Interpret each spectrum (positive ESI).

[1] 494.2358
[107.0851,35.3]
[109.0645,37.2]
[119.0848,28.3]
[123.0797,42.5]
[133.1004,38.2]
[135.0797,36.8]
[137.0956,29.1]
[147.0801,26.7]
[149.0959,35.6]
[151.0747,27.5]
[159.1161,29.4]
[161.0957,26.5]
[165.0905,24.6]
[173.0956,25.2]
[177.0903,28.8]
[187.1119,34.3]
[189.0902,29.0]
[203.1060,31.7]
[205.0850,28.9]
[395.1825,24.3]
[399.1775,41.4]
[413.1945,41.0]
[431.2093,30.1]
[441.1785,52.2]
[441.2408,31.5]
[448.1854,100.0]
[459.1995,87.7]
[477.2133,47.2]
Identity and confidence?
Small ions: 165.0905 C10H13O2+, 159.1161 C12H15+, 151.0747 C9H11O2+, 149.0959 C10H13O+, 137.0956 C9H13O+, 135.0797 C9H11O+, 133.1004 C10H13+, 123.0797 C8H11O+, 119.0848 C9H11+, 109.0645 C7H9O+, 107.0851 C8H11+. No formula scored well. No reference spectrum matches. It comes off at 7.1 min.

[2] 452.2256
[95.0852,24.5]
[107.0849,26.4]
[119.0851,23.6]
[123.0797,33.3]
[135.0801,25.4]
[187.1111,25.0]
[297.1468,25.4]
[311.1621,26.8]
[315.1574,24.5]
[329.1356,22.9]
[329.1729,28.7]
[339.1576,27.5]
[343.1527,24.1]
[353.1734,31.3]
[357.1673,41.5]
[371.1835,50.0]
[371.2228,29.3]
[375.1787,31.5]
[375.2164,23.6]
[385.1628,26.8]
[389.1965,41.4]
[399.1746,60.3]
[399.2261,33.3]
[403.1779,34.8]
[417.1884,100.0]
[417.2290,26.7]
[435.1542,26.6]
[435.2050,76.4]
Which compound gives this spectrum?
Small ions: 135.0801 C9H11O+, 123.0797 C8H11O+, 119.0851 C9H11+, 107.0849 C8H11+, 95.0852 C7H11+. No formula scored well. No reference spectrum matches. It comes off at 7.1 min.

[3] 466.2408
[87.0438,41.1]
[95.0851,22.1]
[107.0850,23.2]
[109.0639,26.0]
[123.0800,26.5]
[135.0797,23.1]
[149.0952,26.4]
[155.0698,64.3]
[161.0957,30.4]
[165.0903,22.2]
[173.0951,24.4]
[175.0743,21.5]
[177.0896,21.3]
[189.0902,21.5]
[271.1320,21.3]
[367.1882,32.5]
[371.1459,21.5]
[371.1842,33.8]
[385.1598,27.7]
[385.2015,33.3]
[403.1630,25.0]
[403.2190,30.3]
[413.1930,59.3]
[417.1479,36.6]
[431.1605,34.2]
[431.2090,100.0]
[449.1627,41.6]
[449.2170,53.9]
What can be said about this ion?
Small ions: 165.0903 C10H13O2+, 155.0698 C8H11O3+, 149.0952 C10H13O+, 135.0797 C9H11O+, 123.0800 C8H11O+, 109.0639 C7H9O+, 107.0850 C8H11+, 95.0851 C7H11+, 87.0438 C4H7O2+. No formula scored well. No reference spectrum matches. It comes off at 7.2 min.

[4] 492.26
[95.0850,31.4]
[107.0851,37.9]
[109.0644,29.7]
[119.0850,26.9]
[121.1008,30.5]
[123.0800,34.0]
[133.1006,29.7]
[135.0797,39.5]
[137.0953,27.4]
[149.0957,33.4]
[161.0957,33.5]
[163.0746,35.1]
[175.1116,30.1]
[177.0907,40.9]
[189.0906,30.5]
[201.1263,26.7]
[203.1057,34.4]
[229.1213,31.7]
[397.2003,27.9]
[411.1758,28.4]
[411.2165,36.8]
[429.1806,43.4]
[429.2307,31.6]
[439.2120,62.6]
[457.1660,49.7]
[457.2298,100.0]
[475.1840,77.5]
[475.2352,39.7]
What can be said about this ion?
Small ions: 149.0957 C10H13O+, 137.0953 C9H13O+, 135.0797 C9H11O+, 133.1006 C10H13+, 123.0800 C8H11O+, 121.1008 C9H13+, 119.0850 C9H11+, 109.0644 C7H9O+, 107.0851 C8H11+, 95.0850 C7H11+. No formula scored well. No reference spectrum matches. It comes off at 7.2 min.

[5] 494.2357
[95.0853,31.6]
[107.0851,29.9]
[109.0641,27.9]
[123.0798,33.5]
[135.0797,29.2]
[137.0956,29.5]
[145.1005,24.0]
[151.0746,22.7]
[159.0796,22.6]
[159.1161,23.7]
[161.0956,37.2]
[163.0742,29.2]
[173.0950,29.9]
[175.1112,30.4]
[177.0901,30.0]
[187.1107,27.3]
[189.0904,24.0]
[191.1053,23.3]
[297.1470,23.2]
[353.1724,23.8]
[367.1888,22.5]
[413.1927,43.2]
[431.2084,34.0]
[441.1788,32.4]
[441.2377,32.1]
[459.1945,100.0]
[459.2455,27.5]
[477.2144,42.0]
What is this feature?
Small ions: 159.1161 C12H15+, 151.0746 C9H11O2+, 145.1005 C11H13+, 137.0956 C9H13O+, 135.0797 C9H11O+, 123.0798 C8H11O+, 109.0641 C7H9O+, 107.0851 C8H11+, 95.0853 C7H11+. No formula scored well. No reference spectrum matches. It comes off at 7.2 min.

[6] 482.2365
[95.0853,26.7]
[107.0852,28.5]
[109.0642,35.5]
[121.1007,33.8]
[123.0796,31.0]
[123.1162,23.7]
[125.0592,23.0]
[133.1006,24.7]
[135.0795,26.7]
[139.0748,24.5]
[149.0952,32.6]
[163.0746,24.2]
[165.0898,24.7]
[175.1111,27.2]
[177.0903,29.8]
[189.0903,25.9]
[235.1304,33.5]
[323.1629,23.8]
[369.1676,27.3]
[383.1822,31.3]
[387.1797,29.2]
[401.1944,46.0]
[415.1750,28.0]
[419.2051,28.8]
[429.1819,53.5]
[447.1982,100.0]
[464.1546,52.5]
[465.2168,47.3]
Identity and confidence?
Small ions: 149.0952 C10H13O+, 139.0748 C8H11O2+, 135.0795 C9H11O+, 133.1006 C10H13+, 125.0592 C7H9O2+, 123.1162 C9H15+, 123.0796 C8H11O+, 121.1007 C9H13+, 109.0642 C7H9O+, 107.0852 C8H11+, 95.0853 C7H11+. No formula scored well. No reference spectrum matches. It comes off at 7.2 min.

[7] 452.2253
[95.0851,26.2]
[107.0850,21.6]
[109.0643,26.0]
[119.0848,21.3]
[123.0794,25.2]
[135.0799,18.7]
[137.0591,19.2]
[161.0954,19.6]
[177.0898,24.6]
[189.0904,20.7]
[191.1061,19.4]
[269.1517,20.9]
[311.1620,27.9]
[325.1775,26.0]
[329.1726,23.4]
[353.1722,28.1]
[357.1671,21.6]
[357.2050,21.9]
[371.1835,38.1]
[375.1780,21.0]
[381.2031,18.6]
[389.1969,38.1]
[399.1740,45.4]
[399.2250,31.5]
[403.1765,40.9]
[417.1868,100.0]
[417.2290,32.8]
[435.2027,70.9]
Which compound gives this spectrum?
Small ions: 137.0591 C8H9O2+, 135.0799 C9H11O+, 123.0794 C8H11O+, 119.0848 C9H11+, 109.0643 C7H9O+, 107.0850 C8H11+, 95.0851 C7H11+. No formula scored well. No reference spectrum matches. It comes off at 7.2 min.

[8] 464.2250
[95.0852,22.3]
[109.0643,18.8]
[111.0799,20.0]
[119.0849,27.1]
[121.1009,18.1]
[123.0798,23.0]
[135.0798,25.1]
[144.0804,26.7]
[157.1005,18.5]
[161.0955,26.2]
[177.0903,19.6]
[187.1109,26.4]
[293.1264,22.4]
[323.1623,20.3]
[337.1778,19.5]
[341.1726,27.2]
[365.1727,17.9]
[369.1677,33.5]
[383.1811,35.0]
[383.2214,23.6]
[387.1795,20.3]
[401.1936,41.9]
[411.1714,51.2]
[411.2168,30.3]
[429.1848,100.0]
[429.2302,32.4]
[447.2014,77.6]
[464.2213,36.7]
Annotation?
Small ions: 157.1005 C12H13+, 144.0804 C10H10N+, 135.0798 C9H11O+, 123.0798 C8H11O+, 121.1009 C9H13+, 119.0849 C9H11+, 111.0799 C7H11O+, 109.0643 C7H9O+, 95.0852 C7H11+. No formula scored well. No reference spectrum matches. It comes off at 7.3 min.

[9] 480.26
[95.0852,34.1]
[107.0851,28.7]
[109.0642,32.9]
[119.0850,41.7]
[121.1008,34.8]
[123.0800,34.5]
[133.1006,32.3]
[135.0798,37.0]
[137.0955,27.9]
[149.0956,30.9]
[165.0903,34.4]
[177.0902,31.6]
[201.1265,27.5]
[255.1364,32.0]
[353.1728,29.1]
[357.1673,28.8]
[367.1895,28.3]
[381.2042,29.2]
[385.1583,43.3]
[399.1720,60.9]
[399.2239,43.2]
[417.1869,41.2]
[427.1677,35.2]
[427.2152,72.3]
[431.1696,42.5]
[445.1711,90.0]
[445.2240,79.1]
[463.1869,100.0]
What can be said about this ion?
Small ions: 165.0903 C10H13O2+, 149.0956 C10H13O+, 137.0955 C9H13O+, 135.0798 C9H11O+, 133.1006 C10H13+, 123.0800 C8H11O+, 121.1008 C9H13+, 119.0850 C9H11+, 109.0642 C7H9O+, 107.0851 C8H11+, 95.0852 C7H11+. No formula scored well. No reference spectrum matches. It comes off at 7.3 min.

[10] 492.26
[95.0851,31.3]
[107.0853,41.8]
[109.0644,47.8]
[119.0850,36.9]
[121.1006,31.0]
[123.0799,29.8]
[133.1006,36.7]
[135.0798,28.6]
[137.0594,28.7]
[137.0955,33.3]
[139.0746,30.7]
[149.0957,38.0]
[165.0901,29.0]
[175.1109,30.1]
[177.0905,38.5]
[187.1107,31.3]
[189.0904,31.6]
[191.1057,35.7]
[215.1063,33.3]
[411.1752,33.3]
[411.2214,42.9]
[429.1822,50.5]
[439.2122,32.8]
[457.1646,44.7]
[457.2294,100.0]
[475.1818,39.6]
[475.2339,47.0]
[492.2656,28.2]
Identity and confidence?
Small ions: 149.0957 C10H13O+, 137.0955 C9H13O+, 137.0594 C8H9O2+, 135.0798 C9H11O+, 133.1006 C10H13+, 123.0799 C8H11O+, 121.1006 C9H13+, 119.0850 C9H11+, 109.0644 C7H9O+, 107.0853 C8H11+, 95.0851 C7H11+. No formula scored well. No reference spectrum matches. It comes off at 7.3 min.

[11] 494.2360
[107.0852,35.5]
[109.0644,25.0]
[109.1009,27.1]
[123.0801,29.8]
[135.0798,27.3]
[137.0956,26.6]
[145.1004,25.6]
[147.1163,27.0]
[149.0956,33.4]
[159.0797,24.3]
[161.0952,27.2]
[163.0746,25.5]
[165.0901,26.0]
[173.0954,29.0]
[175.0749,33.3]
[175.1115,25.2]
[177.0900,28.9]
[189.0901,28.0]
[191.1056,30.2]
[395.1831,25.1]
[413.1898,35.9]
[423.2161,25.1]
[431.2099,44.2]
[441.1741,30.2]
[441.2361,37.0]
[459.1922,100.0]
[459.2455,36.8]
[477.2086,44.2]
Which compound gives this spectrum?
Small ions: 149.0956 C10H13O+, 147.1163 C11H15+, 145.1004 C11H13+, 137.0956 C9H13O+, 135.0798 C9H11O+, 123.0801 C8H11O+, 109.1009 C8H13+, 109.0644 C7H9O+, 107.0852 C8H11+. No formula scored well. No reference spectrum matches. It comes off at 7.3 min.

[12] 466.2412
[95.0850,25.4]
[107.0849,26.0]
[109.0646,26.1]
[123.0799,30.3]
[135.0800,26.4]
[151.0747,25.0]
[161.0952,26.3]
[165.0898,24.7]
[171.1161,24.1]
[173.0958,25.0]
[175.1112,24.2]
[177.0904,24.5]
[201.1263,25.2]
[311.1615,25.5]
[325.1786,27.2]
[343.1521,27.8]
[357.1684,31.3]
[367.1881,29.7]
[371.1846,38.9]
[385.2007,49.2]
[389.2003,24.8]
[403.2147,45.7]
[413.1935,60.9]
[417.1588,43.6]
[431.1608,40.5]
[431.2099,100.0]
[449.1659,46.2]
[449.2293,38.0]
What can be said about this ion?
Small ions: 171.1161 C13H15+, 151.0747 C9H11O2+, 135.0800 C9H11O+, 123.0799 C8H11O+, 109.0646 C7H9O+, 107.0849 C8H11+, 95.0850 C7H11+. No formula scored well. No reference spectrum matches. It comes off at 7.3 min.

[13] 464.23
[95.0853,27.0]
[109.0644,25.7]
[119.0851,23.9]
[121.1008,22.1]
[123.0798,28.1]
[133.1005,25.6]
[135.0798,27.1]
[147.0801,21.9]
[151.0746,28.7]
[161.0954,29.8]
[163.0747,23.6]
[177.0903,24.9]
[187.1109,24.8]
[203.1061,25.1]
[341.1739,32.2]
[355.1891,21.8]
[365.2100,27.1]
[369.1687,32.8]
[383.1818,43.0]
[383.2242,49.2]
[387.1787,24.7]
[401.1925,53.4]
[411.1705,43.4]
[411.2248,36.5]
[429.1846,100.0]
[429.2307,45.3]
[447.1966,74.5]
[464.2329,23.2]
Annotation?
Small ions: 135.0798 C9H11O+, 133.1005 C10H13+, 123.0798 C8H11O+, 121.1008 C9H13+, 119.0851 C9H11+, 109.0644 C7H9O+, 95.0853 C7H11+. No formula scored well. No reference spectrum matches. It comes off at 7.3 min.

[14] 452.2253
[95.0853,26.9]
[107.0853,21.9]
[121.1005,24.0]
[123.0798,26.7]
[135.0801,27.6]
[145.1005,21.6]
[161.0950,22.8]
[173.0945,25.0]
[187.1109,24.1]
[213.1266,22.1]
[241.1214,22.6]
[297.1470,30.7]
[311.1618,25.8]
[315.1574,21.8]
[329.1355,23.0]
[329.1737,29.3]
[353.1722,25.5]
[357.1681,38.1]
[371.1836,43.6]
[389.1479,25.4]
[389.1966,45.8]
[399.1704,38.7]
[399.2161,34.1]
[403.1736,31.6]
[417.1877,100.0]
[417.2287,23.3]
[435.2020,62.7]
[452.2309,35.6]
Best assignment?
Small ions: 161.0950 C11H13O+, 145.1005 C11H13+, 135.0801 C9H11O+, 123.0798 C8H11O+, 121.1005 C9H13+, 107.0853 C8H11+, 95.0853 C7H11+. No formula scored well. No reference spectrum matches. It comes off at 7.4 min.

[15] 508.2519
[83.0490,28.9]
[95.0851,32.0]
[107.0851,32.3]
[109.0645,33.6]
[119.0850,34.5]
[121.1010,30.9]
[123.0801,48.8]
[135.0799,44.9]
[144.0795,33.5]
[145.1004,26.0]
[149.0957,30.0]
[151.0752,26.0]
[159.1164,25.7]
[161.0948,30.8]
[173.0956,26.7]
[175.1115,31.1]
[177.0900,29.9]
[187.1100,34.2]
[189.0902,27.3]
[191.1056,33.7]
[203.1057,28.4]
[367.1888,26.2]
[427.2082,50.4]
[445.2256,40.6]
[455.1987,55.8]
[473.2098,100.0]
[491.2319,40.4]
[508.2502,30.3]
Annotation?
Small ions: 159.1164 C12H15+, 151.0752 C9H11O2+, 149.0957 C10H13O+, 145.1004 C11H13+, 135.0799 C9H11O+, 123.0801 C8H11O+, 121.1010 C9H13+, 119.0850 C9H11+, 109.0645 C7H9O+, 107.0851 C8H11+, 95.0851 C7H11+, 83.0490 C5H7O+. No formula scored well. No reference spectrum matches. It comes off at 7.4 min.

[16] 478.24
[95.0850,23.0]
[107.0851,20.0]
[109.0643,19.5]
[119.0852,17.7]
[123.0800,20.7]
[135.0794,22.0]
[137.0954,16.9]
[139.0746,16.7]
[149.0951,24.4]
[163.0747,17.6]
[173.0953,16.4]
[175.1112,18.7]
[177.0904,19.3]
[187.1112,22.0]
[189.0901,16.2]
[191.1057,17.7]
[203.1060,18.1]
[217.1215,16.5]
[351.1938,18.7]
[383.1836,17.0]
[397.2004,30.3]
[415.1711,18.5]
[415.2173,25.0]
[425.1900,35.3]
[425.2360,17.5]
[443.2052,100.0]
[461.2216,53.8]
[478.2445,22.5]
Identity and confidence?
Small ions: 149.0951 C10H13O+, 137.0954 C9H13O+, 135.0794 C9H11O+, 123.0800 C8H11O+, 119.0852 C9H11+, 109.0643 C7H9O+, 107.0851 C8H11+, 95.0850 C7H11+. No formula scored well. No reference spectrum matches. It comes off at 7.4 min.

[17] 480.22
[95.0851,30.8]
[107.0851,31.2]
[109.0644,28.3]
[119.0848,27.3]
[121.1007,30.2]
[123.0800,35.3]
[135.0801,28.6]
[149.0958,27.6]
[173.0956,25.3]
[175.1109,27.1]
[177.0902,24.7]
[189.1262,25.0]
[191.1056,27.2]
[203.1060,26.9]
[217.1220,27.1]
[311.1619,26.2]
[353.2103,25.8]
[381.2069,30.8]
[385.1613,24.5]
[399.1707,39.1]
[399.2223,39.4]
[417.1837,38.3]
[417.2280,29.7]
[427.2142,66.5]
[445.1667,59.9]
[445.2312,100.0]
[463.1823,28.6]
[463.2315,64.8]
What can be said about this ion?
Small ions: 149.0958 C10H13O+, 135.0801 C9H11O+, 123.0800 C8H11O+, 121.1007 C9H13+, 119.0848 C9H11+, 109.0644 C7H9O+, 107.0851 C8H11+, 95.0851 C7H11+. No formula scored well. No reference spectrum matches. It comes off at 7.4 min.

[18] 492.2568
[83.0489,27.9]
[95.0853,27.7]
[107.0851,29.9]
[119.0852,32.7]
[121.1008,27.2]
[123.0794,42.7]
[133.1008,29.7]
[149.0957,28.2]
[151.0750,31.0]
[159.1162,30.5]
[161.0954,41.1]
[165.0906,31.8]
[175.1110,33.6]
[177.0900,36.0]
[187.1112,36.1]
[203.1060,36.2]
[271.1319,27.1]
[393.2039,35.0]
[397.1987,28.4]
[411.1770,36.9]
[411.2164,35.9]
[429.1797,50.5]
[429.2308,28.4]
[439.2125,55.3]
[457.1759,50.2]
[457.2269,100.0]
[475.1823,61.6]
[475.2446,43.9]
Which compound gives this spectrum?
Small ions: 165.0906 C10H13O2+, 159.1162 C12H15+, 151.0750 C9H11O2+, 149.0957 C10H13O+, 133.1008 C10H13+, 121.1008 C9H13+, 119.0852 C9H11+, 107.0851 C8H11+, 95.0853 C7H11+, 83.0489 C5H7O+. No formula scored well. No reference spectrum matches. It comes off at 7.5 min.

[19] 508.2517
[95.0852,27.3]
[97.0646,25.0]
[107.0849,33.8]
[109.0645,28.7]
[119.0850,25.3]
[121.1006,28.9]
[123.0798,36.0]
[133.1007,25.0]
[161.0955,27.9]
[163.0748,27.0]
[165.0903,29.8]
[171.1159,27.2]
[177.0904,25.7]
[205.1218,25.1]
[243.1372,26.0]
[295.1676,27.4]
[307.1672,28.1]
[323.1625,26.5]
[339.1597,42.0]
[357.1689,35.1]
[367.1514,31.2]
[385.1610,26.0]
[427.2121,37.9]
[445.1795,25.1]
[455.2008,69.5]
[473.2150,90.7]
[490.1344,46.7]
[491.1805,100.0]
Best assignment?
Small ions: 171.1159 C13H15+, 165.0903 C10H13O2+, 133.1007 C10H13+, 123.0798 C8H11O+, 121.1006 C9H13+, 119.0850 C9H11+, 109.0645 C7H9O+, 107.0849 C8H11+, 97.0646 C6H9O+, 95.0852 C7H11+. No formula scored well. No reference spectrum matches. It comes off at 7.5 min.

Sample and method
Source given for the study: environmental samples
Mass spectrometer: Q Exactive
Preparation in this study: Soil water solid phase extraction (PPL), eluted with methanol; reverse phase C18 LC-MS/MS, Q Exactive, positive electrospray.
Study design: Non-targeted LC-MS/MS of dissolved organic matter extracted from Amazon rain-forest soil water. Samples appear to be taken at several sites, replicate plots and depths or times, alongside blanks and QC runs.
Setting: Amazon rain-forest soil
Material: soil dissolved organic matter
Extract: solid phase extraction (PPL), methanol
Method: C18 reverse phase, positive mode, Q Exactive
Study: Soil DOM
